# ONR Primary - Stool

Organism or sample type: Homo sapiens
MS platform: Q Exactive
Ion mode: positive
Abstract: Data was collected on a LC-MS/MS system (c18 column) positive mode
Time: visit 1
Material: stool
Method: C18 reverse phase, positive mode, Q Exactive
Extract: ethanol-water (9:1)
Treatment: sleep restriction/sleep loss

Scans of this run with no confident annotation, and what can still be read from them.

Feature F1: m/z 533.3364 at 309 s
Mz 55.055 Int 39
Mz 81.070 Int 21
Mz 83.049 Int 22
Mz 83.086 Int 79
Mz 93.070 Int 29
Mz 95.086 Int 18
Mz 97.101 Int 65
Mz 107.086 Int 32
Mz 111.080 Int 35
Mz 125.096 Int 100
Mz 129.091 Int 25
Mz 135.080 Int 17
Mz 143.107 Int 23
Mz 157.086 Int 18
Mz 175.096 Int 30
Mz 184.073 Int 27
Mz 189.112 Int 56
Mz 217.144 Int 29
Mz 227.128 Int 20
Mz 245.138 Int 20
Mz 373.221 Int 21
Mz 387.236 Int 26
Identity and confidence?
Ranked ion formulas (unconfirmed): C25H49N4O6S+, score 0.26. By mass alone: 157.086 C8H13O3+, 143.107 C8H15O2+, 129.091 C7H13O2+, 125.096 C8H13O+, 111.080 C7H11O+, 107.086 C8H11+, 97.101 C7H13+, 95.086 C7H11+, 93.070 C7H9+, 83.086 C6H11+, 83.049 C5H7O+, 81.070 C6H9+, 55.055 C4H7+.

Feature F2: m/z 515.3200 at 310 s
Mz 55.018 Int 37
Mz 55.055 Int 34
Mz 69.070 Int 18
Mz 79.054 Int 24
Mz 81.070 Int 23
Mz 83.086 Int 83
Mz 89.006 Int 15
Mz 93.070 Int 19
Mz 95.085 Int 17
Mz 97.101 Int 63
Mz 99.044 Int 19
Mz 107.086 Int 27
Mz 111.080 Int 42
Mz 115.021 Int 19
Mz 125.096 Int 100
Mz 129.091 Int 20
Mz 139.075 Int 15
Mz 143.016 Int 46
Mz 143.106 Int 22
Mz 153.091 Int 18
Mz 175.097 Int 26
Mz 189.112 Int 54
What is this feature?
Ranked ion formulas (unconfirmed): C27H47O9+, score 0.68. The first would be C27H46O9 as [M+H]+. Under C27H47O9+: peaks explained: 189.112 C9H17O4+, 175.097 C8H15O4+, 153.091 C9H13O2+, 143.106 C8H15O2+, 139.075 C8H11O2+, 129.091 C7H13O2+, 125.096 C8H13O+, 111.080 C7H11O+, 107.086 C8H11+, 99.044 C5H7O2+, 97.101 C7H13+, 95.085 C7H11+, 93.070 C7H9+, 83.086 C6H11+, 81.070 C6H9+, 79.054 C6H7+, 69.070 C5H9+, 55.055 C4H7+, 55.018 C3H3O+.

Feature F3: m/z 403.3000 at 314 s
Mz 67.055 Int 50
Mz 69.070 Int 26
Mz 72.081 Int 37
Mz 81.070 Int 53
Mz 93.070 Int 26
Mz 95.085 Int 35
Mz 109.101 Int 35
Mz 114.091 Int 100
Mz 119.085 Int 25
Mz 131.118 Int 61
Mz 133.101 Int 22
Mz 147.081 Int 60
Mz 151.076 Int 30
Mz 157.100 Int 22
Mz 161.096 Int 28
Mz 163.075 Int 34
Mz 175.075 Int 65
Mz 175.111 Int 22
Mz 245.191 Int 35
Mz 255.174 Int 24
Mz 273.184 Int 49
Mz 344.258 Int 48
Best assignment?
By mass alone: 151.076 C9H11O2+, 133.101 C10H13+, 131.118 C6H15N2O+, 119.085 C9H11+, 114.091 C6H12NO+, 109.101 C8H13+, 95.085 C7H11+, 93.070 C7H9+, 81.070 C6H9+, 72.081 C4H10N+, 69.070 C5H9+, 67.055 C5H7+.

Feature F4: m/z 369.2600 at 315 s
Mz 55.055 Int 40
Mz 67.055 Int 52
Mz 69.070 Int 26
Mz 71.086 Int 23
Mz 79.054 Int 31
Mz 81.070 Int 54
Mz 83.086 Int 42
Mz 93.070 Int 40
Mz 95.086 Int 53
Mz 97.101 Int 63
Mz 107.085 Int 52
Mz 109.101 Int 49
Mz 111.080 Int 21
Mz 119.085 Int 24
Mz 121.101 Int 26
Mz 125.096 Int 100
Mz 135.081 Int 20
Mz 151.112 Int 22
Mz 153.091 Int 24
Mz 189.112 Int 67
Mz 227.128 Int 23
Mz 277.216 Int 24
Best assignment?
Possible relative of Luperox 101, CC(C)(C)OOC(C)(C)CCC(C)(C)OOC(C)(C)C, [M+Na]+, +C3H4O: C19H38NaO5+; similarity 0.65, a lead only. By mass alone: 153.091 C9H13O2+, 151.112 C10H15O+, 135.081 C9H11O+, 125.096 C8H13O+, 121.101 C9H13+, 119.085 C9H11+, 111.080 C7H11O+, 109.101 C8H13+, 107.085 C8H11+, 97.101 C7H13+, 95.086 C7H11+, 93.070 C7H9+, 83.086 C6H11+, 81.070 C6H9+, 79.054 C6H7+, 71.086 C5H11+, 69.070 C5H9+, 67.055 C5H7+, 55.055 C4H7+.

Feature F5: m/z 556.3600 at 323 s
Mz 55.055 Int 33 = C4H7+
Mz 59.050 Int 25 = C3H7O+
Mz 67.054 Int 40 = C5H7+
Mz 79.054 Int 25 = C6H7+
Mz 81.070 Int 34 = C6H9+
Mz 83.086 Int 62 = C6H11+
Mz 95.085 Int 49 = C7H11+
Mz 97.101 Int 86 = C7H13+
Mz 107.085 Int 58 = C8H11+
Mz 109.065 Int 23 = C7H9O+
Mz 109.101 Int 29 = C8H13+
Mz 111.080 Int 24 = C7H11O+
Mz 121.101 Int 28 = C9H13+
Mz 123.080 Int 57 = C8H11O+
Mz 125.096 Int 100 = C8H13O+
Mz 136.076 Int 48 = C8H10NO+
Mz 151.075 Int 27 = C9H11O2+
Mz 153.091 Int 45 = C9H13O2+
Mz 165.055 Int 41 = C9H9O3+
Mz 182.081 Int 100 = C9H12NO3+
Mz 189.112 Int 52 = C9H17O4+
Mz 227.128 Int 43 = C12H19O4+
Identity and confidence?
Best ion formula, uncertain: C33H50NO6+. Another ion of the same compound would help confirm this. Confidence 0.60.

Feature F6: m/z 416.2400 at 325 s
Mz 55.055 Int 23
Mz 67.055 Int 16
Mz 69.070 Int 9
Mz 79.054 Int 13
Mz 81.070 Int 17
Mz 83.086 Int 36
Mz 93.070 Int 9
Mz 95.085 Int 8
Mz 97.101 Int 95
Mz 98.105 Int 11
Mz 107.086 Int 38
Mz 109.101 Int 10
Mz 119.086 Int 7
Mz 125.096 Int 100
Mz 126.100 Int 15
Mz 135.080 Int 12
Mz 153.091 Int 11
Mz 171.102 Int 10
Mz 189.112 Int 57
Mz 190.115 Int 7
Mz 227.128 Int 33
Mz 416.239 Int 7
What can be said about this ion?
By mass alone: 153.091 C9H13O2+, 135.080 C9H11O+, 125.096 C8H13O+, 119.086 C9H11+, 109.101 C8H13+, 107.086 C8H11+, 97.101 C7H13+, 95.085 C7H11+, 93.070 C7H9+, 83.086 C6H11+, 81.070 C6H9+, 79.054 C6H7+, 69.070 C5H9+, 67.055 C5H7+, 55.055 C4H7+.

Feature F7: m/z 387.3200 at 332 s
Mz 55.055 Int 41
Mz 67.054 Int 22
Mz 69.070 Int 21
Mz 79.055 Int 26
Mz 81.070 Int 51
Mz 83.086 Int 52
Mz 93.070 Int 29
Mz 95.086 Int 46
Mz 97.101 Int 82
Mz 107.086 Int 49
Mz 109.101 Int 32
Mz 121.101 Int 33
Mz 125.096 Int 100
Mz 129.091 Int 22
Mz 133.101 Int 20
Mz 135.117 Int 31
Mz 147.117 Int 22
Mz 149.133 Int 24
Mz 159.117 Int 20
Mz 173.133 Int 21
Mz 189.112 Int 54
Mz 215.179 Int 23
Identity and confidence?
Ranked ion formulas (unconfirmed): C21H43N2O4+, score 0.22. By mass alone: 173.133 C13H17+, 159.117 C12H15+, 149.133 C11H17+, 147.117 C11H15+, 135.117 C10H15+, 133.101 C10H13+, 129.091 C7H13O2+, 125.096 C8H13O+, 121.101 C9H13+, 109.101 C8H13+, 107.086 C8H11+, 97.101 C7H13+, 95.086 C7H11+, 93.070 C7H9+, 83.086 C6H11+, 81.070 C6H9+, 79.055 C6H7+, 69.070 C5H9+, 67.054 C5H7+, 55.055 C4H7+.

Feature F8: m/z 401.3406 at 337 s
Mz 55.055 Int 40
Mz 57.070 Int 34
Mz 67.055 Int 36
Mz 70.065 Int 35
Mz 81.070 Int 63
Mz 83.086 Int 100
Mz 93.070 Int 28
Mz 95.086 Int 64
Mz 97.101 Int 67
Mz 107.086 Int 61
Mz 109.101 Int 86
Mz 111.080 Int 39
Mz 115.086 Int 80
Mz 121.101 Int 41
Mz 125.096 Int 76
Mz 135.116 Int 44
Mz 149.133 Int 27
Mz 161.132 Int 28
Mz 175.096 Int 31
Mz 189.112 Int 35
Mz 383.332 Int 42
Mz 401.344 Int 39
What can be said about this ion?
Losses from the precursor: H2O to 383.332. By mass alone: 161.132 C12H17+, 149.133 C11H17+, 135.116 C10H15+, 125.096 C8H13O+, 121.101 C9H13+, 115.086 C5H11N2O+, 111.080 C7H11O+, 109.101 C8H13+, 107.086 C8H11+, 97.101 C7H13+, 95.086 C7H11+, 93.070 C7H9+, 83.086 C6H11+, 81.070 C6H9+, 70.065 C4H8N+, 67.055 C5H7+, 57.070 C4H9+, 55.055 C4H7+.

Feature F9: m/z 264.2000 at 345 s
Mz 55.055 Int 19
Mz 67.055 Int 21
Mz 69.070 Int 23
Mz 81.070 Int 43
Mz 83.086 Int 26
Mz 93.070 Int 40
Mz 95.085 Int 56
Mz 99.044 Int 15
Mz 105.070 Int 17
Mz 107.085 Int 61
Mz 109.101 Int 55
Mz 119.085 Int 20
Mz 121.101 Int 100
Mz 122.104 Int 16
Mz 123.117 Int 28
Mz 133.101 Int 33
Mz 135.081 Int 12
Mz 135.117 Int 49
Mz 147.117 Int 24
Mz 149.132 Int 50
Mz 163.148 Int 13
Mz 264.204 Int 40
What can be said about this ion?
By mass alone: 55.055 C4H7+.

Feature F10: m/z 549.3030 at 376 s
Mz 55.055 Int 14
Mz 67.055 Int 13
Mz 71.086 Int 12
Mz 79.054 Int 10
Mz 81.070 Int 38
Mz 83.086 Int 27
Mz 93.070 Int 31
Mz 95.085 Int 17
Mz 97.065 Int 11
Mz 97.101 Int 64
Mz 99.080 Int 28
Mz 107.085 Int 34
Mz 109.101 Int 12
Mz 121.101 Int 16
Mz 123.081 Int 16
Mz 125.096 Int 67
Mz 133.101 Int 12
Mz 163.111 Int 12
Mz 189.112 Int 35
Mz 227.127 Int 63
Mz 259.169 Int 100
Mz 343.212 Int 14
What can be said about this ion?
Ranked ion formulas (unconfirmed): C28H46NaO9+, score 0.33. By mass alone: 163.111 C11H15O+, 133.101 C10H13+, 125.096 C8H13O+, 123.081 C8H11O+, 121.101 C9H13+, 109.101 C8H13+, 107.085 C8H11+, 99.080 C6H11O+, 97.101 C7H13+, 97.065 C6H9O+, 95.085 C7H11+, 93.070 C7H9+, 83.086 C6H11+, 81.070 C6H9+, 79.054 C6H7+, 71.086 C5H11+, 67.055 C5H7+, 55.055 C4H7+.

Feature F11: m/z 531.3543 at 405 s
Mz 55.055 Int 15 = C4H7+
Mz 57.070 Int 46 = C4H9+
Mz 67.055 Int 12 = C5H7+
Mz 81.070 Int 10 = C6H9+
Mz 83.086 Int 24 = C6H11+
Mz 93.070 Int 10 = C7H9+
Mz 95.085 Int 15 = C7H11+
Mz 97.101 Int 69 = C7H13+
Mz 107.085 Int 40 = C8H11+
Mz 109.101 Int 14 = C8H13+
Mz 125.096 Int 100 = C8H13O+
Mz 127.111 Int 32 = C8H15O+
Mz 135.080 Int 11 = C9H11O+
Mz 189.113 Int 61 = C9H17O4+
Mz 189.127 Int 10 = C13H17O+
Mz 201.149 Int 29 = C11H21O3+
Mz 227.128 Int 52 = C12H19O4+
Mz 245.137 Int 14 = C12H21O5+
Mz 343.249 Int 11 = C19H35O5+
Mz 369.227 Int 11 = C20H33O6+
Mz 371.244 Int 45 = C20H35O6+
Mz 513.343 Int 14 = C28H49O8+ (loss of H2O)
Best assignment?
Best ion formula, uncertain: C28H51O9+.

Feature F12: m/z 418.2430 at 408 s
Mz 57.070 Int 30 = C4H9+
Mz 71.086 Int 28 = C5H11+
Mz 81.070 Int 16 = C6H9+
Mz 83.086 Int 16 = C6H11+
Mz 93.070 Int 10 = C7H9+
Mz 95.086 Int 33 = C7H11+
Mz 97.101 Int 16 = C7H13+
Mz 107.085 Int 15 = C8H11+
Mz 109.101 Int 29 = C8H13+
Mz 119.086 Int 12 = C9H11+
Mz 121.101 Int 18 = C9H13+
Mz 123.008 Int 12
Mz 125.096 Int 42 = C8H13O+
Mz 141.018 Int 64 = C6H5O4+
Mz 145.101 Int 12 = C11H13+
Mz 159.029 Int 49 = C6H7O5+
Mz 169.013 Int 48 = C7H5O5+
Mz 187.023 Int 100 = C7H7O6+
Mz 189.112 Int 12 = C9H17O4+
Mz 215.019 Int 60 = C8H7O7+
Mz 271.082 Int 29
Mz 307.786 Int 11
What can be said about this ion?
Best ion formula, uncertain: C20H36NO8+. Confidence 0.59.

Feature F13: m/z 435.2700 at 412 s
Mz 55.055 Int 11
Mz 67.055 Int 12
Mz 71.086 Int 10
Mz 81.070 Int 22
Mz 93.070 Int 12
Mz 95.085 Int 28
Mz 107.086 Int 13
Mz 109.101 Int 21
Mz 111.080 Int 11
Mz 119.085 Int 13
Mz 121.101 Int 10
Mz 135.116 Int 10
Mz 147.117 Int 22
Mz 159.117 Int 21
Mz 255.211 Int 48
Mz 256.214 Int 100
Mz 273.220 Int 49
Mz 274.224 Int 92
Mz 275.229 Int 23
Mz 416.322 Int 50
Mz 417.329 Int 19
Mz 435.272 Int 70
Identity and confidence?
By mass alone: 159.117 C12H15+, 147.117 C11H15+, 135.116 C10H15+, 121.101 C9H13+, 119.085 C9H11+, 111.080 C7H11O+, 109.101 C8H13+, 107.086 C8H11+, 95.085 C7H11+, 93.070 C7H9+, 81.070 C6H9+, 71.086 C5H11+, 67.055 C5H7+, 55.055 C4H7+.

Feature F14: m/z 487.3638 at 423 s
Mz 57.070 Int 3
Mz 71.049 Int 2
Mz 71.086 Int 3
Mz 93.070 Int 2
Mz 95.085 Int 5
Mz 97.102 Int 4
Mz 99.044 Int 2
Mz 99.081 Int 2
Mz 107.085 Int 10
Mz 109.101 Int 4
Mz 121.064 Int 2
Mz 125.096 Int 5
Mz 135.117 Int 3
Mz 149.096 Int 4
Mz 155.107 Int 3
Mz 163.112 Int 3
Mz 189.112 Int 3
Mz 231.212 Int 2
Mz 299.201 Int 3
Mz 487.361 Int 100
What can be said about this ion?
Ranked ion formulas (unconfirmed): C28H47N4O3+, score 0.26; C27H51O7+, score 0.18. By mass alone: 163.112 C11H15O+, 155.107 C9H15O2+, 149.096 C10H13O+, 135.117 C10H15+, 125.096 C8H13O+, 121.064 C8H9O+, 109.101 C8H13+, 107.085 C8H11+, 99.081 C6H11O+, 99.044 C5H7O2+, 97.102 C7H13+, 95.085 C7H11+, 93.070 C7H9+, 71.086 C5H11+, 71.049 C4H7O+, 57.070 C4H9+.

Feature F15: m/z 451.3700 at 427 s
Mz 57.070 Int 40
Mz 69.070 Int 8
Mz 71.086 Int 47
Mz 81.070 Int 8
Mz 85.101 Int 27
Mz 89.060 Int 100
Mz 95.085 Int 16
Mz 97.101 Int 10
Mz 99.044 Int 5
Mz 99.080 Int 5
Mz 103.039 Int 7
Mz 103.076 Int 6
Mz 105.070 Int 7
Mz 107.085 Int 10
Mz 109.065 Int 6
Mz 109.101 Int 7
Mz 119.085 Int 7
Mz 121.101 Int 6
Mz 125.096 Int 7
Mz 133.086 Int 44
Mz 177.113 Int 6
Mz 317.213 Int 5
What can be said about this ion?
By mass alone: 133.086 C6H13O3+, 125.096 C8H13O+, 121.101 C9H13+, 119.085 C9H11+, 109.101 C8H13+, 109.065 C7H9O+, 107.085 C8H11+, 105.070 C8H9+, 103.076 C5H11O2+, 103.039 C4H7O3+, 99.080 C6H11O+, 99.044 C5H7O2+, 97.101 C7H13+, 95.085 C7H11+, 89.060 C4H9O2+, 85.101 C6H13+, 81.070 C6H9+, 71.086 C5H11+, 69.070 C5H9+, 57.070 C4H9+.
